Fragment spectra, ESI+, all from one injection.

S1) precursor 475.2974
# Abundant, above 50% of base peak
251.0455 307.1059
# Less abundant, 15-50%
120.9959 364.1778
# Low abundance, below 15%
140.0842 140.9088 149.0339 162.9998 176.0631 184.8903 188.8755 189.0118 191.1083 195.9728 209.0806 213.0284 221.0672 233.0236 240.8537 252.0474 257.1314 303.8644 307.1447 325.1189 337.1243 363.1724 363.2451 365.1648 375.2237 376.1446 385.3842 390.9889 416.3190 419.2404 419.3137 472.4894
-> Tentative composition C28H44O4P+. Some main peaks are unassigned, so the spectrum may be mixed. Eluted at 10.5 min.

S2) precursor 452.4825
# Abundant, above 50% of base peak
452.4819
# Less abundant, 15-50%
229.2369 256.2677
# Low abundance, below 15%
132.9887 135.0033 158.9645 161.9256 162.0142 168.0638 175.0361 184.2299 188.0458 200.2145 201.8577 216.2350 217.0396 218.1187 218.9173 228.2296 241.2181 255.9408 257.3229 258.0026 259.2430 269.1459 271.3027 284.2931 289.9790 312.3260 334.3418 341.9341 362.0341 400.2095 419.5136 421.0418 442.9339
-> Tentative composition C30H62NO+. A better scan would help confirm this. Some main peaks are unassigned, so the spectrum may be mixed. Eluted at 10.6 min.

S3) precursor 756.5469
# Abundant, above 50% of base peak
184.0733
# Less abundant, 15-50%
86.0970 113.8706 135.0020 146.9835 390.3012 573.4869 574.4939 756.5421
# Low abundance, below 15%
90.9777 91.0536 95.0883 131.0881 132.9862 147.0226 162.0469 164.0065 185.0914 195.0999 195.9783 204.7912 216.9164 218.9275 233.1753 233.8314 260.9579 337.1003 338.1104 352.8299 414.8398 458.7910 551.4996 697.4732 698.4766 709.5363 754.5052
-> Tentative composition C42H79NO8P+. A better scan would help confirm this. Eluted at 10.7 min.

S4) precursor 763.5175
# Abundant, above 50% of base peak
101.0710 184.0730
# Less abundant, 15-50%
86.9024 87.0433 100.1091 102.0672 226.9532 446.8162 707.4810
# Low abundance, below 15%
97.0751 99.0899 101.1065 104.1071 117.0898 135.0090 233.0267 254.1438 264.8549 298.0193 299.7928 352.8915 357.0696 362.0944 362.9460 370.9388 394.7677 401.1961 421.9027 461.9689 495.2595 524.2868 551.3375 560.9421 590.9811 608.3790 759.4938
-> By mass alone: 104.1071 C5H14NO+, 101.1065 C5H13N2+, 101.0710 C4H9N2O+, 87.0433 C4H7O2+. Eluted at 12.7 min.

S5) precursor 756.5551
# Abundant, above 50% of base peak
184.0731
# Less abundant, 15-50%
573.4898 [C37H65O4+ loss of C5H14NO4P] 756.5524 [precursor]
# Low abundance, below 15%
73.0473 86.0963 [C5H12N+] 90.9721 136.9259 145.1021 [C11H13+] 146.9802 162.9972 201.1661 216.9206 226.9495 227.0000 231.9536 258.0278 281.0175 308.2916 326.9495 352.8958 361.2732 [C23H37O3+] 362.2842 369.8827 389.2984 394.9926 398.7310 426.9027 429.8322 496.3304 551.5078 [C38H65NO+•] 574.4870 613.5443 697.4799 [C39H70O8P+ loss of C3H9N] 699.4920 [C39H72O8P+ loss of C3H7N] 712.3870 753.5391
-> Ion C42H79NO8P+, likely [M+H]+ of C42H78NO8P; structure open. Class: Glycerophospholipids. (p = 0.74). Eluted at 13.2 min.

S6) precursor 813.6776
# Abundant, above 50% of base peak
184.0733
# Less abundant, 15-50%
185.0771 207.9987
# Low abundance, below 15%
86.1002 101.0183 109.1018 [C8H13+] 120.9683 [C2H2O4P+] 146.9858 147.1273 151.9231 158.9614 162.0464 184.0189 186.0766 204.1028 [C12H14NO2+] 216.9217 267.2697 [C18H35O+] 309.1815 313.2670 339.2899 340.2476 340.2943 366.1380 390.8620 552.8528 605.5544 628.5282 629.5330 629.5743 633.5045 635.8640 658.6978 725.4970 780.5464 810.4628 813.6744 [precursor]
-> Ion formula C47H94N2O6P+; adduct and structure open. A better scan would help confirm this. (p = 0.90). Eluted at 13.3 min.

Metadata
Sample origin: Homo sapiens
Instrument: maXis
This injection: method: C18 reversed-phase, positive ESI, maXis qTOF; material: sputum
Dataset: Cross Sectional CF Sputum Samples
